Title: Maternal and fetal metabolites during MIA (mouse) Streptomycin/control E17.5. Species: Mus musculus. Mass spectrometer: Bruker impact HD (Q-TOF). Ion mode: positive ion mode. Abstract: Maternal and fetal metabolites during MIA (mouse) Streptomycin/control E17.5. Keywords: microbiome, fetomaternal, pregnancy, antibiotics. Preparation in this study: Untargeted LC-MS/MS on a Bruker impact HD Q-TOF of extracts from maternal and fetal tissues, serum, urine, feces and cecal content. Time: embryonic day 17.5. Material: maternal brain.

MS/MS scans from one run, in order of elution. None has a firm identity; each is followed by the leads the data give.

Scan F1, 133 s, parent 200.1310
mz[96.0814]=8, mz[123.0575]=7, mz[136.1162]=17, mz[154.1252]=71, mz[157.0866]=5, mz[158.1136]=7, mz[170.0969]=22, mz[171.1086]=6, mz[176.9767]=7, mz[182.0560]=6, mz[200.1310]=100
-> Precursor loses CH2O2 to 154.1252, CH2O2 + H2O to 136.1162. Low-mass fragments fit 170.0969 C12H12N+.

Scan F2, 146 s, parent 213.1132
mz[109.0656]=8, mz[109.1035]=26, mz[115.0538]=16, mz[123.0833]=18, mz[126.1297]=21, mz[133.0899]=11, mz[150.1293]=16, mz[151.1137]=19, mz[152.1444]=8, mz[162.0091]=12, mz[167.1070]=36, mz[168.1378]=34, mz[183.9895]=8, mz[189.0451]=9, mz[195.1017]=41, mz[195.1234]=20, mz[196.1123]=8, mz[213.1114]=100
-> Best ion formula, uncertain: C11H17O4+.

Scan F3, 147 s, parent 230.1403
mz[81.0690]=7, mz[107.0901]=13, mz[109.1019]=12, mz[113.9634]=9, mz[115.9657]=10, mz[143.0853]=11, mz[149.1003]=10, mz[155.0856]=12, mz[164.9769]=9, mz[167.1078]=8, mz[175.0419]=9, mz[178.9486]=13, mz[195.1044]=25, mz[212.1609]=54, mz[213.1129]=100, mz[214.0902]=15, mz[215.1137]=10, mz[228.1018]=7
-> Best ion formula, uncertain: C11H20NO4+. A better scan would help confirm this.

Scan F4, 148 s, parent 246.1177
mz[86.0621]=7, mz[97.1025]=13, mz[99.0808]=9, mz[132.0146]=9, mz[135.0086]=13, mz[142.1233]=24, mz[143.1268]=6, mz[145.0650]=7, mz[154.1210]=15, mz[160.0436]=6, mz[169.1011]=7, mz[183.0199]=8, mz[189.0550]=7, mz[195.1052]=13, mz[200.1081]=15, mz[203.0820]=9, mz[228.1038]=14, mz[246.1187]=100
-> Low-mass fragments fit 169.1011 C13H13+, 142.1233 C8H16NO+, 99.0808 C6H11O+.

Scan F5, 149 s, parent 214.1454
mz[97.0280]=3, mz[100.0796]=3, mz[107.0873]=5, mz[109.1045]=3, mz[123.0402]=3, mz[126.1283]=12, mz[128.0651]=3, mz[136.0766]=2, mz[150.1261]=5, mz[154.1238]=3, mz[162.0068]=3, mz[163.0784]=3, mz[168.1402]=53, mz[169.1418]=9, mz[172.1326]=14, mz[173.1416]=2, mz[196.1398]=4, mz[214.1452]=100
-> Precursor loses CH2O2 to 168.1402. Low-mass fragments fit 154.1238 C9H16NO+, 126.1283 C8H16N+.

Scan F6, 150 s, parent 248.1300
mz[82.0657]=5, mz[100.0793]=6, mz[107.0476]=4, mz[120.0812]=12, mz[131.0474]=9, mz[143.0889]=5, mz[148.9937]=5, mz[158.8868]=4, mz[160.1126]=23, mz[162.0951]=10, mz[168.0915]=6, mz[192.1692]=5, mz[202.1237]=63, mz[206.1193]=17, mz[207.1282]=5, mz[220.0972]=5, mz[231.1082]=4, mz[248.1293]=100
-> Best ion formula, uncertain: C14H18NO3+. A better scan would help confirm this.
Annotated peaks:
  248.1293 C14H18NO3+ precursor
  220.0972 C12H14NO3+ loss of C2H4
  202.1237 C13H16NO+ loss of CH2O2
  160.1126 C11H14N+ loss of C3H4O3
  120.0812 C8H10N+
  82.0657 C5H8N+

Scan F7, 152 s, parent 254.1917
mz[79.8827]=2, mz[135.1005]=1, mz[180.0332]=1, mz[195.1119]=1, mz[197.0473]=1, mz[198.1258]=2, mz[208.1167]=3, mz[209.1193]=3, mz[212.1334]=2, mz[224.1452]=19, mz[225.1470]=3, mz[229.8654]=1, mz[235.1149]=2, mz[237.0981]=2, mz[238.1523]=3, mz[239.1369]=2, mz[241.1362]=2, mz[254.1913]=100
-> Best ion formula, uncertain: C18H24N+. A better scan would help confirm this.

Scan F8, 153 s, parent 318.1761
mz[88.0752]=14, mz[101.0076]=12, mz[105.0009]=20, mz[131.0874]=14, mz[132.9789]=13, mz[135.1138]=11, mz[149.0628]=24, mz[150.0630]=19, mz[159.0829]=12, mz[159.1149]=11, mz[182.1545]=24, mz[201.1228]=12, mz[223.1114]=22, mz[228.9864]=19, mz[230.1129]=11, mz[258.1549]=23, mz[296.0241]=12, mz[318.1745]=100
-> Precursor loses C2H4O2 to 258.1549. Low-mass fragments fit 88.0752 C4H10NO+.

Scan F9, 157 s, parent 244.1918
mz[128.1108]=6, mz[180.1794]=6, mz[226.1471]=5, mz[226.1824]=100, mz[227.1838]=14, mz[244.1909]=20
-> Composition C13H26NO3+; not identified further. A better scan would help confirm this.

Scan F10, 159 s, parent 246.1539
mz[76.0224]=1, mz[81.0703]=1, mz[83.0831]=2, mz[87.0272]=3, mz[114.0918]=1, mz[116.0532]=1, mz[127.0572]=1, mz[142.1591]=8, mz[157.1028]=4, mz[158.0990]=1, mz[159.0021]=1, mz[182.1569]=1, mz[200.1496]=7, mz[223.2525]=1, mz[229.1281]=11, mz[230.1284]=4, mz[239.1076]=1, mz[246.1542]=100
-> Best ion formula, uncertain: C12H24NO2S+. A better scan would help confirm this.

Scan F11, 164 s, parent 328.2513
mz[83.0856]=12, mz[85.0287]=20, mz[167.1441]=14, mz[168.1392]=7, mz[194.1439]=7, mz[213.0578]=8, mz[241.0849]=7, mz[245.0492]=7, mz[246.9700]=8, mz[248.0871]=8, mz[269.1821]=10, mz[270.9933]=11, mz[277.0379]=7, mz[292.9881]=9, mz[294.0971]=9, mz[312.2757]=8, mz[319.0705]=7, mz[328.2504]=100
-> Low-mass fragments fit 167.1441 C11H19O+, 85.0287 C4H5O2+, 83.0856 C6H11+.

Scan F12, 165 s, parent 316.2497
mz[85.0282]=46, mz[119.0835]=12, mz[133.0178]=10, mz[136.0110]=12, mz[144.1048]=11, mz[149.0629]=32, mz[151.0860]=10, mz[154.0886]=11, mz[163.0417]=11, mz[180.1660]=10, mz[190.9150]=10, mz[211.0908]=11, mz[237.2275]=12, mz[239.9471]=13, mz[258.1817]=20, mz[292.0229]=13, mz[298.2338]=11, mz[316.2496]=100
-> Best ion formula, uncertain: C17H34NO4+. A better scan would help confirm this.

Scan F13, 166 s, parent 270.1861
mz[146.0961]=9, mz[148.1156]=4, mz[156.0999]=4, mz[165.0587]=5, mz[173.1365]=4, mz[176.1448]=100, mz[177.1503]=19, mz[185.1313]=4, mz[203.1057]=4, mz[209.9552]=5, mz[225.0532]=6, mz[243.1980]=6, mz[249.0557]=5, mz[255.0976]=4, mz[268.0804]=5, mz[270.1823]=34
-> Ion C18H24NO+, likely [M+H]+ of C18H23NO; structure open. A better scan would help confirm this.
Annotated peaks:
  176.1448 C12H18N+ loss of C6H6O
  146.0961 C10H12N+

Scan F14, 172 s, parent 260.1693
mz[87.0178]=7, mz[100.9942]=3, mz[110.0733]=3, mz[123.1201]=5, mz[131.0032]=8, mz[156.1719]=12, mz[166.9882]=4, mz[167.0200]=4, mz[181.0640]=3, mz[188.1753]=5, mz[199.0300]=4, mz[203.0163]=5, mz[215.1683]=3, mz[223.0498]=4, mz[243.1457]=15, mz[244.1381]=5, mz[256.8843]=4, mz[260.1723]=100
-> No confident match or formula.

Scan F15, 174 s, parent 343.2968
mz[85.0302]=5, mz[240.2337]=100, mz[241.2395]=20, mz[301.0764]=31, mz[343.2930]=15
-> Best ion formula, uncertain: C19H39N2O3+.
Annotated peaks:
  343.2930 C19H39N2O3+ precursor
  240.2337 C15H30NO+

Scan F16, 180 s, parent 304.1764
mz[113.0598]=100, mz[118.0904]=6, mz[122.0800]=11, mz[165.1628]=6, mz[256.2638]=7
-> Ion C14H26NO6+, likely [M+NH4]+ of C14H22O6; structure open. A better scan would help confirm this.
Annotated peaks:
  113.0598 C6H9O2+
Possible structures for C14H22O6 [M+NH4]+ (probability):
  C=C(C)C(=O)OCCOCCOCCOC(=O)C(=C)C, p=0.45
  CC=CC(=O)OCCOCCOCCOC(=O)C=CC, p=0.04
  not listed, p=0.51

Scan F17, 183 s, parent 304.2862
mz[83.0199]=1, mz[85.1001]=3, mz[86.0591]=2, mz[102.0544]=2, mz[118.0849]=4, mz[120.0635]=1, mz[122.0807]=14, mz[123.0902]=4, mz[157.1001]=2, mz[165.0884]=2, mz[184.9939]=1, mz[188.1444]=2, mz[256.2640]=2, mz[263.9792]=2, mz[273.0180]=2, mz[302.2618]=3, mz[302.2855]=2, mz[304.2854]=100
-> Best ion formula, uncertain: C17H38NO3+. A better scan would help confirm this.

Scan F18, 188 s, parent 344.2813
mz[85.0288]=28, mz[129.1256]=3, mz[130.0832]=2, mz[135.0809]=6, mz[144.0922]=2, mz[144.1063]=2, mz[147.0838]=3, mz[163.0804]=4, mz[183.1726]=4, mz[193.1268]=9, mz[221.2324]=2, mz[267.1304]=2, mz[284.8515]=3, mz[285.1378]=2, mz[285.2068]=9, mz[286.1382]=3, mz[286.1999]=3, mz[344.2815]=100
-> Best ion formula, uncertain: C19H38NO4+. Class: Fatty Acyls.
Annotated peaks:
  344.2815 C19H38NO4+ precursor
  285.2068 C16H29O4+ loss of C3H9N
  135.0809 C9H11O+
  85.0288 C4H5O2+

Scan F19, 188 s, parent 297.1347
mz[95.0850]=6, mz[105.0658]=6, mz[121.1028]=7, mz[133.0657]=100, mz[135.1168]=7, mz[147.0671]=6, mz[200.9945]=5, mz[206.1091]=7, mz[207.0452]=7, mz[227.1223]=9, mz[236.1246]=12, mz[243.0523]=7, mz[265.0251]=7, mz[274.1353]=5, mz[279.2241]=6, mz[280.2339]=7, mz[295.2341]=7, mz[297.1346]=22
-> Low-mass fragments fit 135.1168 C10H15+, 105.0658 C3H9N2O2+, 95.0850 C7H11+.

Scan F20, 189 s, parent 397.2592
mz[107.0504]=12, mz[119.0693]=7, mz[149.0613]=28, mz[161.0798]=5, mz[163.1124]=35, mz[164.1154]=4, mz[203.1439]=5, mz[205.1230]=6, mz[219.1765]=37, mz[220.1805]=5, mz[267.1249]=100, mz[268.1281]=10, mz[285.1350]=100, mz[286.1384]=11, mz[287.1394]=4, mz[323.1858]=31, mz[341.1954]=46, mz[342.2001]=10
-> Tentatively CC(C)(C)c1cc(CCC(=O)OCC(CO)(CO)CO)cc(C(C)(C)C)c1O (C22H36O6, [M+H]+). A better scan would help confirm this.
Annotated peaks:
  341.1954 C18H29O6+ loss of C4H8
  323.1858 C18H27O5+ loss of C4H10O
  285.1350 C14H21O6+
  205.1230 C13H17O2+
  203.1439 C14H19O+
  163.1124 C11H15O+
Possible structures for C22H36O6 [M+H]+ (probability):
  CC(C)(C)c1cc(CCC(=O)OCC(CO)(CO)CO)cc(C(C)(C)C)c1O, p=0.51
  not listed, p=0.49

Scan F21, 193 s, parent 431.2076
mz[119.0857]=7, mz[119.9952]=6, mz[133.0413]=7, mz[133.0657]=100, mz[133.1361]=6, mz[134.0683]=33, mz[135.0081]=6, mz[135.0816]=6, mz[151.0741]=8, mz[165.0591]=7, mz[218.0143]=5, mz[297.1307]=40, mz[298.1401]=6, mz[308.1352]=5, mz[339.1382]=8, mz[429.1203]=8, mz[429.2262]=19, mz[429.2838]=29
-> Best ion formula, uncertain: C24H31O7+. A better scan would help confirm this.

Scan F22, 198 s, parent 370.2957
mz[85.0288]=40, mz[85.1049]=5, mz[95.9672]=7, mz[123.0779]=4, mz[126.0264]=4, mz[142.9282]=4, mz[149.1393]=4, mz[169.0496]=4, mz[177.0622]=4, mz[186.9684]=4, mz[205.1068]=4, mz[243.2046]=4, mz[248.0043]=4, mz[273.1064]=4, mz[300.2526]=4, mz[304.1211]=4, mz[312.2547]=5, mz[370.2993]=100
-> Candidate ion formulas, none certain: C21H40NO4+ (score 0.14, explains 28%). Low-mass fragments fit 149.1393 C5H17N4O+, 85.0288 C4H5O2+.

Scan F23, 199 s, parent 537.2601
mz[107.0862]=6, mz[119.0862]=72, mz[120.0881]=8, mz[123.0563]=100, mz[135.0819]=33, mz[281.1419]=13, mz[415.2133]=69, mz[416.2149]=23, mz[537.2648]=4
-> Low-mass fragments fit 119.0862 C9H11+, 107.0862 C8H11+.

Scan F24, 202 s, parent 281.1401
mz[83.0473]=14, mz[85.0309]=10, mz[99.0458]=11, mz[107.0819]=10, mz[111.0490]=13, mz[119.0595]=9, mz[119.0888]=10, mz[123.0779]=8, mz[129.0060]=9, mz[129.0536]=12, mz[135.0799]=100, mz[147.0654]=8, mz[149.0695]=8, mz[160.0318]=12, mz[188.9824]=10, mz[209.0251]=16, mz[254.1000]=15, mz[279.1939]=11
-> Composition C15H21O5+; not identified further. A better scan would help confirm this.

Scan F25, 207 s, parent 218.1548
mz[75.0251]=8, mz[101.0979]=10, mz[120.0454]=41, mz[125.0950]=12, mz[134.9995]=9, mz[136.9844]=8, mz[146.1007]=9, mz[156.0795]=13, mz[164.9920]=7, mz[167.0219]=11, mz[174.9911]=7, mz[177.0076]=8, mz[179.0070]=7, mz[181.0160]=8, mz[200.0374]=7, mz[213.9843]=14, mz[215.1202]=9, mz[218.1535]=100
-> Best ion formula, uncertain: C14H20NO+. A better scan would help confirm this.
